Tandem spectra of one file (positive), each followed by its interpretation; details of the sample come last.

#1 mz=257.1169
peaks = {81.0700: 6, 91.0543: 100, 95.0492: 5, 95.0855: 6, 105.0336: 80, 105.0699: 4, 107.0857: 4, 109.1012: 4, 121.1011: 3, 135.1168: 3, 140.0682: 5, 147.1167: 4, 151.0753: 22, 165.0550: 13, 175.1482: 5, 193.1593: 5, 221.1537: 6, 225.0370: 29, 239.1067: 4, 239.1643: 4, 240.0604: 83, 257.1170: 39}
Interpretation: C16H17O3+; most likely C16H16O3 as [M+H]+. No structure assigned. tR 536 s.
Peak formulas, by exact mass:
  81.0700: C6H9+
  91.0543: C7H7+
  95.0492: C6H7O+
  95.0855: C7H11+
  105.0336: C7H5O+
  107.0857: C8H11+
  109.1012: C8H13+
  151.0753: C9H11O2+
  165.0550: C9H9O3+ (loss of C7H8)
  257.1170: C16H17O3+ precursor

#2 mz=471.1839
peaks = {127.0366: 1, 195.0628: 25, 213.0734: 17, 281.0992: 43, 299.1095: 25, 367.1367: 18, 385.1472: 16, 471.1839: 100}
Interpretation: Likely CC(O)CC(=O)OC(C)CC(=O)OC(C)CC(=O)OC(C)CC(=O)OC(C)CC(=O)O (C20H32O11, [M+Na]+). Class: Carboxylic acids and derivatives. tR 536 s.
Peak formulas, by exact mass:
  195.0628: C8H12NaO4+
  213.0734: C8H14NaO5+
  281.0992: C12H18NaO6+
  299.1095: C12H20NaO7+
  367.1367: C16H24NaO8+
  471.1839: C20H32NaO11+ precursor
Structure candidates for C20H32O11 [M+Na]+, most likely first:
  CC(O)CC(=O)OC(C)CC(=O)OC(C)CC(=O)OC(C)CC(=O)OC(C)CC(=O)O 0.78
  other 0.22

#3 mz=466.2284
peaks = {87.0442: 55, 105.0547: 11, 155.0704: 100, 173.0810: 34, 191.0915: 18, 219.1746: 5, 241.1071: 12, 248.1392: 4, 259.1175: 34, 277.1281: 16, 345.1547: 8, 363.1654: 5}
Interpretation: Likely CC(O)CC(=O)OC(C)CC(=O)OC(C)CC(=O)OC(C)CC(=O)OC(C)CC(=O)O (C20H32O11, [M+NH4]+). Class: Carboxylic acids and derivatives. tR 537 s.
Peak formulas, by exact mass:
  87.0442: C4H7O2+
  105.0547: C4H9O3+
  155.0704: C8H11O3+
  173.0810: C8H13O4+
  191.0915: C8H15O5+
  219.1746: C15H23O+
  241.1071: C12H17O5+
  259.1175: C12H19O6+
  277.1281: C12H21O7+
  345.1547: C16H25O8+
  363.1654: C16H27O9+
Structure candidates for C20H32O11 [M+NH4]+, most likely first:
  CC(O)CC(=O)OC(C)CC(=O)OC(C)CC(=O)OC(C)CC(=O)OC(C)CC(=O)O 0.74
  other 0.26

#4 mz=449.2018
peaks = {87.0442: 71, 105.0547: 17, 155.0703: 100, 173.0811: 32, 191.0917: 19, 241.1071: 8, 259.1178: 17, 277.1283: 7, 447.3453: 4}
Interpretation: [M+H]+ of C20H32O11; best candidate, uncertain: CC(O)CC(=O)OC(C)CC(=O)OC(C)CC(=O)OC(C)CC(=O)OC(C)CC(=O)O. Class: Carboxylic acids and derivatives. tR 537 s.
Peak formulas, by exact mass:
  87.0442: C4H7O2+
  105.0547: C4H9O3+
  155.0703: C8H11O3+
  173.0811: C8H13O4+
  191.0917: C8H15O5+
  241.1071: C12H17O5+
  259.1178: C12H19O6+
  277.1283: C12H21O7+
Structure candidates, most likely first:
  CC(O)CC(=O)OC(C)CC(=O)OC(C)CC(=O)OC(C)CC(=O)OC(C)CC(=O)O as [M+H]+ 0.52
  CC(O)CC(=O)OC(C)CC(=O)OCC(OC(=O)CC(C)OC(=O)CC(C)O)C(O)CO as [M+H-H2O]+ 0.06
  CC(O)CC(=O)OC(C)CC(=O)OCC(O)C(O)COC(=O)CC(C)OC(=O)CC(C)O as [M+H-H2O]+ 0.05
  CC(O)CC(=O)OC(C)CC(=O)OC(CO)C(CO)OC(=O)CC(C)OC(=O)CC(C)O as [M+H-H2O]+ 0.05
  CC(O)CC(=O)OCC(OC(=O)CC(C)O)C(COC(=O)CC(C)O)OC(=O)CC(C)O as [M+H-H2O]+ 0.04
  other 0.28

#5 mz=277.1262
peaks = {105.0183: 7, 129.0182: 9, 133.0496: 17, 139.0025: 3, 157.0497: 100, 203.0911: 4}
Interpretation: Tentative formulas, best first: C10H22NaO7+ 0.10. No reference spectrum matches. tR 538 s.

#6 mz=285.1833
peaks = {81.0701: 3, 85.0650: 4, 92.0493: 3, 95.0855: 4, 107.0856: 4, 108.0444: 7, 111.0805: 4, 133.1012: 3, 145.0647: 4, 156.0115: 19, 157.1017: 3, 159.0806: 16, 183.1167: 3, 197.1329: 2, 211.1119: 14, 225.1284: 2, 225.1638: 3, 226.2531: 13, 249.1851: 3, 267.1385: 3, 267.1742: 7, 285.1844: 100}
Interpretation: Fragments with one fitting formula: 133.1012 C10H13+, 107.0856 C8H11+, 95.0855 C7H11+, 92.0493 C6H6N+, 85.0650 C5H9O+, 81.0701 C6H9+. No formula scored well. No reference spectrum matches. tR 539 s.

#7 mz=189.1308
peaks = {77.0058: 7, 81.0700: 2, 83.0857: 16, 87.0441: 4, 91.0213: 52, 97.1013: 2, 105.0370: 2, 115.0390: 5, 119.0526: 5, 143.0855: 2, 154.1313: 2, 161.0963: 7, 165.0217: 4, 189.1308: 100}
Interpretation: Tentatively 1-hydroxysulfanyldec-1-ene, CCCCCCCCC=CSO or a related isomer (C10H20OS, [M+H]+). tR 539 s.
Peak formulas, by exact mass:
  77.0058: C2H5OS+
  81.0700: C6H9+
  83.0857: C6H11+
  91.0213: C3H7OS+ (loss of C7H14)
  119.0526: C5H11OS+ (loss of C5H10)
  189.1308: C10H21OS+ precursor
Structure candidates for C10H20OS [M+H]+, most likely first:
  1-hydroxysulfanyldec-1-ene, CCCCCCCCC=CSO 0.51
  other 0.49

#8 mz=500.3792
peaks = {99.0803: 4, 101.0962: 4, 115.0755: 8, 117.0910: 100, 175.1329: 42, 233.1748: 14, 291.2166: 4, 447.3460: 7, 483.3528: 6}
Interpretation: Likely PPG (8), CC(O)COC(C)COC(C)COC(C)COC(C)COC(C)COC(C)COC(C)CO (C24H50O9, [M+NH4]+). Class: Organooxygen compounds. tR 540 s.
Peak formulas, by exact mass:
  99.0803: C6H11O+
  115.0755: C6H11O2+
  117.0910: C6H13O2+
  175.1329: C9H19O3+
  233.1748: C12H25O4+
  483.3528: C24H51O9+ (loss of NH3)
Structure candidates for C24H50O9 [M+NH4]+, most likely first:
  PPG (8), CC(O)COC(C)COC(C)COC(C)COC(C)COC(C)COC(C)COC(C)CO 0.77
  OCCCOCCCOCCCOCCCOCCCOCCCOCCCOCCCO 0.05
  CC(O)COC(C)COC(C)COC(C)COCC(C)OCC(C)OCC(C)OCC(C)O 0.04
  other 0.14

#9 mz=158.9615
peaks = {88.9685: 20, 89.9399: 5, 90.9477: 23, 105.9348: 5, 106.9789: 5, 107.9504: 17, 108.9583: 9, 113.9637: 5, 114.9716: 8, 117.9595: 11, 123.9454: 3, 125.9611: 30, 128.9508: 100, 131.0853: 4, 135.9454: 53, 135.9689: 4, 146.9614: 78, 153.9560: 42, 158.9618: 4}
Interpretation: Likely inorganic or metal-containing ion. tR 540 s.

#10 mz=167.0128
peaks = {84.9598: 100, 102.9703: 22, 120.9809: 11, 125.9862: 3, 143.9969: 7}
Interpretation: Probably not a sample metabolite as such: calcium adduct ion, CaC5H7N2O2+. tR 541 s.

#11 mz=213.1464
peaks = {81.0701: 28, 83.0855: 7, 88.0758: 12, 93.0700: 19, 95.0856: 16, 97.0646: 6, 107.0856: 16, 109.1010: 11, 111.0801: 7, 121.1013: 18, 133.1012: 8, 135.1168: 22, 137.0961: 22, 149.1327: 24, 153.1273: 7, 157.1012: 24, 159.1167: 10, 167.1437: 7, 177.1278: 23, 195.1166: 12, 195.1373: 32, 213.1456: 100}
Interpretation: Fragments with one fitting formula: 109.1010 C8H13+. No formula scored well. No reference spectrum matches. tR 541 s.

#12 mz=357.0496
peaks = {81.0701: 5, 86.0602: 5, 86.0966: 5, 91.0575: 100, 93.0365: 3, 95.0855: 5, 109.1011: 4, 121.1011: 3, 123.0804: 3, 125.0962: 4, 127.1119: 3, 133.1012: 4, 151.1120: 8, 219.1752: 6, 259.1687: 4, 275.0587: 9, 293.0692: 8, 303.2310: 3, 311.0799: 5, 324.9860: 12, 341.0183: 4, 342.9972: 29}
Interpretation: Fragments with one fitting formula: 151.1120 C10H15O+, 86.0966 C5H12N+, 81.0701 C6H9+. Tentative formulas, best first: C12H13N4O7S+ 0.11; C15H18ClN2O2S2+ 0.09. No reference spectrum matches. tR 542 s.

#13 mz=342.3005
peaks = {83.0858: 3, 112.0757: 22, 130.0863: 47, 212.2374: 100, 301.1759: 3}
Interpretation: Tentative formulas, best first: C20H40NO3+ 0.85. The first would be C20H39NO3 as [M+H]+. Under C20H40NO3+: assigned ions: 212.2374 C14H30N+, 130.0863 C6H12NO2+, 112.0757 C6H10NO+. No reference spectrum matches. tR 542 s.

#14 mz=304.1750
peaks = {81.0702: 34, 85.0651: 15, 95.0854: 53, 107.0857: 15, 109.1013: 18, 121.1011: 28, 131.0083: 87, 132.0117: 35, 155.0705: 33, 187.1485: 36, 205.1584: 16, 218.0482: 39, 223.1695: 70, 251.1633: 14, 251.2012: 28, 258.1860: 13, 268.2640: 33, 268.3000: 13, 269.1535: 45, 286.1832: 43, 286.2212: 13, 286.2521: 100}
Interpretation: Ion formula probably C14H26NO6+. The call may need more than this one scan. tR 543 s.

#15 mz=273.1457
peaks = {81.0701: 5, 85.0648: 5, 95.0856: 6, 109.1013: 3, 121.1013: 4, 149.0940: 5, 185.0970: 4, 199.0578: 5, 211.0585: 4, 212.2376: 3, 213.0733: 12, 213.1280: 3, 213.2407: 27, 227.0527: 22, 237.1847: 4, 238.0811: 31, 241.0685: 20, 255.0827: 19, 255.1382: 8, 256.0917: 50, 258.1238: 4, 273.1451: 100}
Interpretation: The ion is C15H22NaO3+. This ion alone may not settle the call. tR 544 s.

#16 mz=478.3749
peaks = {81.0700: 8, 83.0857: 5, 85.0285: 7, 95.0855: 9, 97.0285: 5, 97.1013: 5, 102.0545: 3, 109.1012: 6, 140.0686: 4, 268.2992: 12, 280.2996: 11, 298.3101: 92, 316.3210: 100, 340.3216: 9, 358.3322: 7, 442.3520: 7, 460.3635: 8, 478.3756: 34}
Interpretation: Tentatively the lipid HexSPB 19:0;O2 (C25H51NO7, [M+H]+). tR 544 s.
Peak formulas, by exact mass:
  81.0700: C6H9+
  83.0857: C6H11+
  85.0285: C4H5O2+
  95.0855: C7H11+
  97.0285: C5H5O2+
  97.1013: C7H13+
  109.1012: C8H13+
  268.2992: C18H38N+
  280.2996: C19H38N+
  298.3101: C19H40NO+
  316.3210: C19H42NO2+
  340.3216: C21H42NO2+
  358.3322: C21H44NO3+
  442.3520: C25H48NO5+ (loss of 2 H2O)
  460.3635: C25H50NO6+ (loss of H2O)
  478.3756: C25H52NO7+ precursor

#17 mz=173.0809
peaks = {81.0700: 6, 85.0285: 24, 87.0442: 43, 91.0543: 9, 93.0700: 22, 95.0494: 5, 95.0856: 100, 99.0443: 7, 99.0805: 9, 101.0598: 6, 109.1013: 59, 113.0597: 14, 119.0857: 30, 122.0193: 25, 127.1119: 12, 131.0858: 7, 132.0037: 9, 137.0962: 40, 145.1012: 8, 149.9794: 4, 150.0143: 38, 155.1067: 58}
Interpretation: C8H13O4+; most likely C8H12O4 as [M+H]+. No structure assigned. tR 545 s.

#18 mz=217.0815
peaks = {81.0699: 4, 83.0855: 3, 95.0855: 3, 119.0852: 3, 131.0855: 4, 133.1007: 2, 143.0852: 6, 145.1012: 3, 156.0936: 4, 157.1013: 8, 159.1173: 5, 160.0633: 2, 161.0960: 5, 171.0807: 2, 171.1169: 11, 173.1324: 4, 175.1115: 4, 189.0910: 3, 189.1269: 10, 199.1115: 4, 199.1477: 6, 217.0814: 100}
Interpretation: Fragments with one fitting formula: 157.1013 C12H13+, 133.1007 C10H13+, 119.0852 C9H11+. No formula scored well. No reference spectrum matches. tR 546 s.

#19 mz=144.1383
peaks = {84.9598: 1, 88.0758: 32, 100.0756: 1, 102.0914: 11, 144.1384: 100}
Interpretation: [M+H]+ of C8H17NO; best candidate, uncertain: Octanamide, CCCCCCCC(N)=O. Class: Fatty Acyls. tR 547 s.
Peak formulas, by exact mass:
  88.0758: C4H10NO+ (loss of C4H8)
  100.0756: C5H10NO+ (loss of C3H8)
  102.0914: C5H12NO+ (loss of C3H6)
  144.1384: C8H18NO+ precursor
Structure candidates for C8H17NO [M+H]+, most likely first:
  Octanamide, CCCCCCCC(N)=O 0.66
  other 0.34

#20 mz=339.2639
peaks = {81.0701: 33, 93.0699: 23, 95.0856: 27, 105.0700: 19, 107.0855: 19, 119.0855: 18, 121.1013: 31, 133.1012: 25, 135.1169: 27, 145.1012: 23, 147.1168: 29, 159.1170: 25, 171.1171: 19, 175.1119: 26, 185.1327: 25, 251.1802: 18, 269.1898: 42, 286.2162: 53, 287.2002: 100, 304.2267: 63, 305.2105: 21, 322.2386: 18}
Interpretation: Precursor loses NH3 to 322.2386, H2O + NH3 to 304.2267. Tentative formulas, best first: C19H35N2O3+ 0.85. The first would be C19H34N2O3 as [M+H]+. Under C19H35N2O3+: fragment formulas: 322.2386 C19H32NO3+, 304.2267 C19H30NO2+, 286.2162 C19H28NO+, 185.1327 C14H17+, 175.1119 C12H15O+, 171.1171 C13H15+, 159.1170 C12H15+, 147.1168 C11H15+, 145.1012 C11H13+, 135.1169 C10H15+, 133.1012 C10H13+, 121.1013 C9H13+, 119.0855 C9H11+, 107.0855 C8H11+, 105.0700 C8H9+, 95.0856 C7H11+, 93.0699 C7H9+, 81.0701 C6H9+. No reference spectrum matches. tR 548 s.

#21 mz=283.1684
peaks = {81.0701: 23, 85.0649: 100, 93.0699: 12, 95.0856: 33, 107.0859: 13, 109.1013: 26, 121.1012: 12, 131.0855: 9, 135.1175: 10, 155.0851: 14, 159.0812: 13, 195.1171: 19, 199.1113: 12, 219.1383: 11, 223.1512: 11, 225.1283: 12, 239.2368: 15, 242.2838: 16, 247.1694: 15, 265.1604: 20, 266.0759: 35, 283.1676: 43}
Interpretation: Ion formula probably C19H23O2+. tR 548 s.
Peak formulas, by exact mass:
  81.0701: C6H9+
  85.0649: C5H9O+
  93.0699: C7H9+
  95.0856: C7H11+
  107.0859: C8H11+
  109.1013: C8H13+
  121.1012: C9H13+
  131.0855: C10H11+
  135.1175: C10H15+
  155.0851: C12H11+
  159.0812: C11H11O+
  195.1171: C15H15+ (loss of C4H8O2)
  199.1113: C14H15O+ (loss of C5H8O)
  219.1383: C14H19O2+ (loss of C5H4)
  225.1283: C16H17O+ (loss of C3H6O)
  265.1604: C19H21O+ (loss of H2O)
  283.1676: C19H23O2+ precursor

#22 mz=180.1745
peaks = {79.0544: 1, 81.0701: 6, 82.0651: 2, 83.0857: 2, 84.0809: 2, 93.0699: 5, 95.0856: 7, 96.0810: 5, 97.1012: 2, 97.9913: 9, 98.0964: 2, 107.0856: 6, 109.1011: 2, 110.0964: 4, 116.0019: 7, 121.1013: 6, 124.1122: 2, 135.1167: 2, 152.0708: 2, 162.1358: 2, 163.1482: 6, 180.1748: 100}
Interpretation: The ion is C12H22N+. May be an in-source fragment. tR 550 s.
Peak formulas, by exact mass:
  79.0544: C6H7+
  81.0701: C6H9+ (loss of C6H13N)
  82.0651: C5H8N+ (loss of C7H14)
  83.0857: C6H11+ (loss of C6H11N)
  84.0809: C5H10N+ (loss of C7H12)
  93.0699: C7H9+ (loss of C5H13N)
  95.0856: C7H11+ (loss of C5H11N)
  96.0810: C6H10N+ (loss of C6H12)
  97.1012: C7H13+ (loss of C5H9N)
  98.0964: C6H12N+ (loss of C6H10)
  107.0856: C8H11+ (loss of C4H11N)
  109.1011: C8H13+ (loss of C4H9N)
  110.0964: C7H12N+ (loss of C5H10)
  121.1013: C9H13+ (loss of C3H9N)
  124.1122: C8H14N+ (loss of C4H8)
  135.1167: C10H15+ (loss of C2H7N)
  163.1482: C12H19+ (loss of NH3)
  180.1748: C12H22N+ precursor
